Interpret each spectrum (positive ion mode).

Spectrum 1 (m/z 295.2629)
55.055 | 0.492 C4H7+
57.071 | 0.309 C4H9+
67.055 | 0.663 C5H7+
69.070 | 0.782 C5H9+
79.055 | 0.247 C6H7+
81.070 | 1.000 C6H9+
83.086 | 0.542 C6H11+
93.070 | 0.320 C7H9+
95.086 | 0.762 C7H11+
97.101 | 0.458 C7H13+
107.086 | 0.272 C8H11+
109.101 | 0.404 C8H13+
121.101 | 0.292 C9H13+
135.117 | 0.235 C10H15+
208.984 | 0.277
245.226 | 0.448
252.973 | 0.280
263.236 | 0.421
Identity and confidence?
Tentatively the lipid FA 18:1;O methyl ester (C19H36O3, [M+H-H2O]+). Estimated probability 0.65. Observed at 6.8 min.

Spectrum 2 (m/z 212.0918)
55.055 | 0.340 C4H7+
56.965 | 0.328
67.055 | 0.391 C5H7+
69.070 | 0.432 C5H9+
70.066 | 0.574 C4H8N+
81.070 | 0.541 C6H9+
84.960 | 0.399
86.097 | 0.464
88.076 | 0.318 C4H10NO+
93.070 | 0.325 C7H9+
95.086 | 0.438 C7H11+
98.060 | 0.317 C5H8NO+
113.964 | 0.368
114.066 | 0.407
170.914 | 0.479
187.916 | 0.294
188.924 | 0.939
193.930 | 1.000
Best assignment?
Ion formula probably C10H14NO4+. This scan alone may not settle the call. Estimated probability 0.79. Observed at 6.9 min.

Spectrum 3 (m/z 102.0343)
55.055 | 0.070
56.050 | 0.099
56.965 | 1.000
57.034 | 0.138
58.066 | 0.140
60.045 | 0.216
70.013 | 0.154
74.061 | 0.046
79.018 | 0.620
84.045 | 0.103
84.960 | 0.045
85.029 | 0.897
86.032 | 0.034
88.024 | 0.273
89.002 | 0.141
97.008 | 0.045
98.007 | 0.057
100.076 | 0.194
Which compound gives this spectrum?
Not annotated. Observed at 6.9 min.

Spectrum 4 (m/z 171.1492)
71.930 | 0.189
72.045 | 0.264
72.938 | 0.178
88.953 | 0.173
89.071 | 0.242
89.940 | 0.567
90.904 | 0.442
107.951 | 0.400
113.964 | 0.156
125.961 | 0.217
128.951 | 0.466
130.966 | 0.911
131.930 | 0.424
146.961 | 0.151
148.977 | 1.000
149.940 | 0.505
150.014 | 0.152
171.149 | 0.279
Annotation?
Ion formula probably C9H19N2O+. This scan alone may not settle the call. Some main peaks are unassigned, so the spectrum may be mixed. Observed at 6.9 min.

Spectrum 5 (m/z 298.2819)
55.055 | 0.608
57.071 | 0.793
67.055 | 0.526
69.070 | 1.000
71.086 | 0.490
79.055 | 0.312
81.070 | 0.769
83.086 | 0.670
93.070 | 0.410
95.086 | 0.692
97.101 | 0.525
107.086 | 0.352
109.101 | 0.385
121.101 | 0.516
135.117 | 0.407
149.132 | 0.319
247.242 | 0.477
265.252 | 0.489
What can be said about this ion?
Ion formula probably C19H37O2+. The selected precursor is its M+1 isotope peak. Estimated probability 0.60. Observed at 6.9 min.

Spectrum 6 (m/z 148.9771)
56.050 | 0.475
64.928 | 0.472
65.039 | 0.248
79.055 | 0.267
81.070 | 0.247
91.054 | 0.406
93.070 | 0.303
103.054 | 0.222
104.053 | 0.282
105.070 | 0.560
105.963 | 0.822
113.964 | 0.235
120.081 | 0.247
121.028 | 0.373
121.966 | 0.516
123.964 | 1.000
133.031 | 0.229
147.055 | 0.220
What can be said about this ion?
Likely inorganic or metal-containing ion. This scan alone may not settle the call. Estimated probability 0.78. Observed at 6.9 min.

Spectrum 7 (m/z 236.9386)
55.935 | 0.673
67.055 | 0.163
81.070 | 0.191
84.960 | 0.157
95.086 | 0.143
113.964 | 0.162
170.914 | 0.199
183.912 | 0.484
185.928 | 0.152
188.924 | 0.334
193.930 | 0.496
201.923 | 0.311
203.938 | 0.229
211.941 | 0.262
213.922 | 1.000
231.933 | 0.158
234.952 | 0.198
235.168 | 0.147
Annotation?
Likely inorganic or metal-containing ion. This scan alone may not settle the call. Estimated probability 0.78. Observed at 6.9 min.

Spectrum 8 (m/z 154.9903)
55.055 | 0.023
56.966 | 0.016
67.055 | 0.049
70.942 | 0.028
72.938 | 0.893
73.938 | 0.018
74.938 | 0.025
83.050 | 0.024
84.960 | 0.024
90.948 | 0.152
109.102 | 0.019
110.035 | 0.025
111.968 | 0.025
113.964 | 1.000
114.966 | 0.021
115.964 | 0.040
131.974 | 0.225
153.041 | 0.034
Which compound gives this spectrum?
Reads as iron adduct ion (FeC4H7N2O+). Estimated probability 0.94. Observed at 6.9 min.

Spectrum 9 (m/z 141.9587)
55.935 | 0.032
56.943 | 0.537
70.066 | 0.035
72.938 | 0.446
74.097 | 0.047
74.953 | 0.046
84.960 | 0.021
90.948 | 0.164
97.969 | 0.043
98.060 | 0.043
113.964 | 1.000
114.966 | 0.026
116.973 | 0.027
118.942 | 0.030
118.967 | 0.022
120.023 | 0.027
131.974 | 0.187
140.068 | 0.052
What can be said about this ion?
Likely inorganic or metal-containing ion. Estimated probability 0.80. Observed at 7.0 min.

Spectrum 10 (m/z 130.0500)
56.050 | 0.042 C3H6N+ loss of C2H2O3
69.070 | 0.048
71.930 | 0.047
78.998 | 0.033
82.066 | 0.055
84.045 | 1.000 C4H6NO+ loss of CH2O2
84.081 | 0.062
85.048 | 0.049
86.097 | 0.648
89.940 | 0.061
97.008 | 0.104
107.951 | 0.049
120.024 | 0.025
122.019 | 0.048
125.961 | 0.030
128.042 | 0.025
128.071 | 0.049
130.050 | 0.147 C5H8NO3+ (precursor)
Annotation?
Likely Pyroglutamic acid, O=C1CCC(C(=O)O)N1 or a close isomer (C5H7NO3, [M+H]+). Class: Carboxylic acids and derivatives. Estimated probability 0.78. Observed at 7.0 min.
Possible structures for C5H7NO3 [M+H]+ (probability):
Pyroglutamic acid, O=C1CCC(C(=O)O)N1: 0.42
4-hydroxy-2,3-dihydro-1H-pyrrole-2-carboxylic acid, O=C(O)C1CC(O)=CN1: 0.03
something else: 0.55

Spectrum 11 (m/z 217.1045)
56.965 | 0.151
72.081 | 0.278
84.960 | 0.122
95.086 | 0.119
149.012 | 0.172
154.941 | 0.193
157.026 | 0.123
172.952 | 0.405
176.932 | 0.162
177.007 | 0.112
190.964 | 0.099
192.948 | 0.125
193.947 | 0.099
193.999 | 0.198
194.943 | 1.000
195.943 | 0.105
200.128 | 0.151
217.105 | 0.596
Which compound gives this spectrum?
Likely inorganic or metal-containing ion. This scan alone may not settle the call. Estimated probability 0.78. Observed at 7.0 min.

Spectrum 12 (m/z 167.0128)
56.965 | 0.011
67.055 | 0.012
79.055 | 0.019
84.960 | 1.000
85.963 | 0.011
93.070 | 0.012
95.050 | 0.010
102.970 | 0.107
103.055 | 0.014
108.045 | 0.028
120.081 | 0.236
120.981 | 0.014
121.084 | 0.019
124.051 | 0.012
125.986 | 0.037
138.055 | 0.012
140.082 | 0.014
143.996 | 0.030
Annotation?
Reads as calcium adduct ion (CaC5H7N2O2+). Estimated probability 0.86. Observed at 7.0 min.

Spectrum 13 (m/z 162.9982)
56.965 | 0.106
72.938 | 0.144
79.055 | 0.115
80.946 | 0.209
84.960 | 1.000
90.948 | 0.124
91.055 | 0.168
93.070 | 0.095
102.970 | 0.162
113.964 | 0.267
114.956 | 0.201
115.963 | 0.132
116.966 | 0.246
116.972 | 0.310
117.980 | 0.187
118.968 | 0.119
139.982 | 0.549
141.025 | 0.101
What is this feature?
Likely inorganic or metal-containing ion. Estimated probability 0.65. Observed at 7.0 min.

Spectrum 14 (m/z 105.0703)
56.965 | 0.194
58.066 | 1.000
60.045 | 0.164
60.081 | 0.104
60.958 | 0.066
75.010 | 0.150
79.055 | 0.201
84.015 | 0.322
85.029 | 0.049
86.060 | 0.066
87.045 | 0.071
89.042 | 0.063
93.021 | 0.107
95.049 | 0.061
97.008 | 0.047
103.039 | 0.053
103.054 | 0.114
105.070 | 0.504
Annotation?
Fragments with one fitting formula: 103.054 C8H7+, 79.055 C6H7+. Observed at 7.0 min.

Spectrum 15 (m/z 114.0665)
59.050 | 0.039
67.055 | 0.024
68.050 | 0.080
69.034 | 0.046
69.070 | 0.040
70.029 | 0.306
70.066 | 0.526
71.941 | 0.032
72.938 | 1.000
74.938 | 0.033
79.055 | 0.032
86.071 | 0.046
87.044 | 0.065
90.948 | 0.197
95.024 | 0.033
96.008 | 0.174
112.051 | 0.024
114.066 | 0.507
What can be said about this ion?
Ion formula probably C4H8N3O+. Observed at 7.0 min.

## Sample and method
Mass spectrometer: Q Exactive Plus
Method: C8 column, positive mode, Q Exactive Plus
Run type: pooled QC
Study: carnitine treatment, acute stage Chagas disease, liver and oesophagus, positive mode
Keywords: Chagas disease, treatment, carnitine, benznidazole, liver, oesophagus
